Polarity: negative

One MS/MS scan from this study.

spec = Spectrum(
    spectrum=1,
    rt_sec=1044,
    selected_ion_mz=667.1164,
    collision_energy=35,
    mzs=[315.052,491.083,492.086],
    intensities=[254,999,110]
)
C28H27O19-; most likely C28H28O19 as [M-H]-. No structure assigned. Estimated probability 0.72.
Peak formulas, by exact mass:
491.083 = C22H19O13-
315.052 = C16H11O7-
Structure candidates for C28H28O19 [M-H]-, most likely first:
COc1cc(-c2cc(=O)c3c(O)cc(OC4OC(C(=O)O)C(O)C(O)C4O)cc3o2)cc(OC2OC(C(=O)O)C(O)C(O)C2O)c1O 18%
COc1c(OC2OC(C(=O)O)C(O)C(O)C2O)cc2oc(-c3ccc(OC4OC(C(=O)O)C(O)C(O)C4O)c(O)c3)cc(=O)c2c1O 10%
COc1c(-c2ccc(O)c(O)c2)oc2cc(OC3OC(C(=O)O)C(O)C(O)C3O)cc(OC3OC(C(=O)O)C(O)C(O)C3O)c2c1=O 5%
other 67%
